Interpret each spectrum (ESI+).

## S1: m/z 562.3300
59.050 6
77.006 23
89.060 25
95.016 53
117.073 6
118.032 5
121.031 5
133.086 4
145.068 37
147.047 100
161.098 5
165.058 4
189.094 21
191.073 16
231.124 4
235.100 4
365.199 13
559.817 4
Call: Tentative formulas, best first: C30H48N3O5S+ 0.33; C26H54NNaO6PS+ 0.22. Low-mass fragments fit 89.060 C4H9O2+, 59.050 C3H7O+. Possible markers: 89.060 (polyethylene glycol unit). RT 7.3 min.

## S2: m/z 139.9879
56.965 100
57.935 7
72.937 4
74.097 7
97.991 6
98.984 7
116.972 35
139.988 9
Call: Likely inorganic or metal-containing ion. Confidence 0.80. RT 7.3 min.

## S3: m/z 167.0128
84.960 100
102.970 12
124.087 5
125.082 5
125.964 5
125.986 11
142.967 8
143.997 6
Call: Likely inorganic or metal-containing ion. Confidence 0.80. RT 7.4 min.

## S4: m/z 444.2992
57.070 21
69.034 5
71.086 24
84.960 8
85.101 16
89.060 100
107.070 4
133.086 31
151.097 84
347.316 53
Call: Likely 2-[2-(2-tetradecoxyethoxy)ethoxy]ethyl hydrogen sulfate, CCCCCCCCCCCCCCOCCOCCOCCOS(=O)(=O)O or a close isomer (C20H42O7S, [M+NH4]+). Class: Organic sulfuric acids and derivatives. Confidence 0.70. RT 7.4 min.
Fragment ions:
347.316: C20H43O4+ (loss of H3NO3S)
151.097: C6H15O4+
133.086: C6H13O3+
107.070: C4H11O3+
89.060: C4H9O2+
85.101: C6H13+
71.086: C5H11+
69.034: C4H5O+
57.070: C4H9+
Ranked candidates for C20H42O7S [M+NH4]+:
0.70 2-[2-(2-tetradecoxyethoxy)ethoxy]ethyl hydrogen sulfate, CCCCCCCCCCCCCCOCCOCCOCCOS(=O)(=O)O
0.30 other

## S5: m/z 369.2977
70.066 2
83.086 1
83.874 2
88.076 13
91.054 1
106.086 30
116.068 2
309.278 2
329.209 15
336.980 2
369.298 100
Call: Ion formula C20H42NaO4+; adduct and structure open. This ion alone may not settle the call. RT 7.4 min.

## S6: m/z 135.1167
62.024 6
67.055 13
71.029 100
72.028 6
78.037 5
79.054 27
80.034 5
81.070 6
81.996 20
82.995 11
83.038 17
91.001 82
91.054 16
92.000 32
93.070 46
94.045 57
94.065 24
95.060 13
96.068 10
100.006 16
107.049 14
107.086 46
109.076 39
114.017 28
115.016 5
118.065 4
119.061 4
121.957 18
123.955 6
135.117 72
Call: Ion formula C10H15+; adduct and structure open. May be an in-source fragment. Some main peaks are unassigned, so the spectrum may be mixed. RT 7.4 min.

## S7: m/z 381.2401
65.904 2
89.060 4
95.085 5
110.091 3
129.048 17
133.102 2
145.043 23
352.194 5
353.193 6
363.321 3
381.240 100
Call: Low-mass fragments fit 95.085 C7H11+, 89.060 C4H9O2+. Possible markers: 89.060 (polyethylene glycol unit). RT 7.4 min.

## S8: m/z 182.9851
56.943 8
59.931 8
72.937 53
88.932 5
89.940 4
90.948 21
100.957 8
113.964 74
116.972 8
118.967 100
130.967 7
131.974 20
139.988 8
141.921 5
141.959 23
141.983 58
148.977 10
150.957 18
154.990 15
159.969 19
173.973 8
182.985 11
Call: Likely inorganic or metal-containing ion. Confidence 0.80. RT 7.5 min.

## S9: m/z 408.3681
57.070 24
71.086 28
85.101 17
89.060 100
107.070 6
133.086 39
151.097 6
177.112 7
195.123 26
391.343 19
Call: [M+NH4]+ of C22H46O5; a weak lead is 2-[2-[2-(2-tetradecoxyethoxy)ethoxy]ethoxy]ethanol, CCCCCCCCCCCCCCOCCOCCOCCOCCO or something close to it. Class: Organooxygen compounds. Confidence 0.52. RT 7.5 min.
Fragment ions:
391.343: C22H47O5+ (loss of NH3)
195.123: C8H19O5+
151.097: C6H15O4+
107.070: C4H11O3+
85.101: C6H13+
71.086: C5H11+
57.070: C4H9+
Ranked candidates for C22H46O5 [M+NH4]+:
0.40 2-[2-[2-(2-tetradecoxyethoxy)ethoxy]ethoxy]ethanol, CCCCCCCCCCCCCCOCCOCCOCCOCCO
0.60 other

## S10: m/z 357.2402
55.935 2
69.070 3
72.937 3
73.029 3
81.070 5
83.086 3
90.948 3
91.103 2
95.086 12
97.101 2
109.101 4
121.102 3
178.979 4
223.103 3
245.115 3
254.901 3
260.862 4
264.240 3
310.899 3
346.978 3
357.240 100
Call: Ion formula probably C21H34NaO3+. This ion alone may not settle the call. Confidence 0.67. RT 7.5 min.
Fragment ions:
357.240: precursor
245.115: C13H18NaO3+
121.102: C9H13+
109.101: C8H13+
97.101: C7H13+
95.086: C7H11+
83.086: C6H11+
81.070: C6H9+
73.029: C3H5O2+
69.070: C5H9+

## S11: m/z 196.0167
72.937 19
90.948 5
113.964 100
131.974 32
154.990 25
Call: Likely inorganic or metal-containing ion. Confidence 0.80. RT 7.5 min.

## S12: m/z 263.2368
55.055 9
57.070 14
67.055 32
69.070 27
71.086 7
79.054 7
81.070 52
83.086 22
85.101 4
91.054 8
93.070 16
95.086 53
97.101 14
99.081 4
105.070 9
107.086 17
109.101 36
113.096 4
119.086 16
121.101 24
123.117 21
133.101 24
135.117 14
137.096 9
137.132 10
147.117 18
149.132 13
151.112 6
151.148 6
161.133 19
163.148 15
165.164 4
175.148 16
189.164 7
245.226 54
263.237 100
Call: Ion formula C18H31O+; adduct and structure open. Confidence 1.00. RT 7.5 min.
Fragment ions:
263.237: precursor
245.226: C18H29+ (loss of H2O)
189.164: C14H21+ (loss of C4H10O)
175.148: C13H19+ (loss of C5H12O)
165.164: C12H21+ (loss of C6H10O)
163.148: C12H19+
161.133: C12H17+
151.148: C11H19+
151.112: C10H15O+
149.132: C11H17+
147.117: C11H15+
137.132: C10H17+
137.096: C9H13O+
135.117: C10H15+
133.101: C10H13+
123.117: C9H15+
121.101: C9H13+
119.086: C9H11+
113.096: C7H13O+
109.101: C8H13+
107.086: C8H11+
105.070: C8H9+
99.081: C6H11O+
97.101: C7H13+
95.086: C7H11+
93.070: C7H9+
91.054: C7H7+
85.101: C6H13+
83.086: C6H11+
81.070: C6H9+
79.054: C6H7+
71.086: C5H11+
69.070: C5H9+
67.055: C5H7+
57.070: C4H9+
55.055: C4H7+

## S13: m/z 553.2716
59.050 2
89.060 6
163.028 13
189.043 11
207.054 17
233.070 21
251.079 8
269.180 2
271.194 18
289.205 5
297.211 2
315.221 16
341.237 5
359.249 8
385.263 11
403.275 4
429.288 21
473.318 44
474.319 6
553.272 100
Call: Low-mass fragments fit 89.060 C4H9O2+, 59.050 C3H7O+. RT 7.5 min.

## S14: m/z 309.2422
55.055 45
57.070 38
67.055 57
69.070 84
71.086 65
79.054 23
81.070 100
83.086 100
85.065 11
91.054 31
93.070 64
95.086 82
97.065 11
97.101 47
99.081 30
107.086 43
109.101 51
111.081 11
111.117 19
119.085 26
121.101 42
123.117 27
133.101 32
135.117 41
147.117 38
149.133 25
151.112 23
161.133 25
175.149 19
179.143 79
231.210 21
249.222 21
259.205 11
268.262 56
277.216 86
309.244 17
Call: A weak lead: FA 18:3;O methyl ester, C19H32O3, [M+H]+. Confidence 0.62. RT 7.5 min.
Fragment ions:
309.244: precursor
277.216: C18H29O2+ (loss of CH4O)
259.205: C18H27O+ (loss of CH6O2)
249.222: C17H29O+ (loss of C2H4O2)
231.210: C17H27+ (loss of C2H6O3)
179.143: C12H19O+
175.149: C13H19+
161.133: C12H17+
151.112: C10H15O+
149.133: C11H17+
147.117: C11H15+
135.117: C10H15+
133.101: C10H13+
123.117: C9H15+
121.101: C9H13+
119.085: C9H11+
111.117: C8H15+
111.081: C7H11O+
109.101: C8H13+
107.086: C8H11+
99.081: C6H11O+
97.101: C7H13+
97.065: C6H9O+
95.086: C7H11+
93.070: C7H9+
91.054: C7H7+
85.065: C5H9O+
83.086: C6H11+
81.070: C6H9+
79.054: C6H7+
71.086: C5H11+
69.070: C5H9+
67.055: C5H7+
57.070: C4H9+
55.055: C4H7+

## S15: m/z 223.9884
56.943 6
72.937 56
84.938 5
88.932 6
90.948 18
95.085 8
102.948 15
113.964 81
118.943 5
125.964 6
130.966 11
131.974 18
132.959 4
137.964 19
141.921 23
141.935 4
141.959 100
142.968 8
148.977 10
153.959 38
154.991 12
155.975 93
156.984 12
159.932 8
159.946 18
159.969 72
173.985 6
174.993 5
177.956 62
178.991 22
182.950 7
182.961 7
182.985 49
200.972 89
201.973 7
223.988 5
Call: Likely inorganic or metal-containing ion. Confidence 0.80. RT 7.5 min.

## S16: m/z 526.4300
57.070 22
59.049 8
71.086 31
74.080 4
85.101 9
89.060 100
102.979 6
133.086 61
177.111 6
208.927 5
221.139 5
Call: [M+NH4]+ of C27H56O8; a weak lead is CCCCCCCCCCCCCOCCOCCOCCOCCOCCOCCOCCO or something close to it. Confidence 0.69. RT 7.5 min.
Fragment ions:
85.101: C6H13+
71.086: C5H11+
59.049: C3H7O+
57.070: C4H9+
Ranked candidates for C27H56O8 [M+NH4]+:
0.69 CCCCCCCCCCCCCOCCOCCOCCOCCOCCOCCOCCO
0.04 CC(C)CCCCCCCCCCOCCOCCOCCOCCOCCOCCOCCO
0.27 other

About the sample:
Sample origin: Mus musculus
MS platform: Q Exactive
Preparation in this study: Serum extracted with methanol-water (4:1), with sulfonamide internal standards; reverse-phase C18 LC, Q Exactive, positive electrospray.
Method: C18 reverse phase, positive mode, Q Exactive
Strain: C57BL/6N
Material: serum
Treatment: sleep deprivation
Extract: methanol-water (4:1)
Study: ONR Primary - plasma
Repository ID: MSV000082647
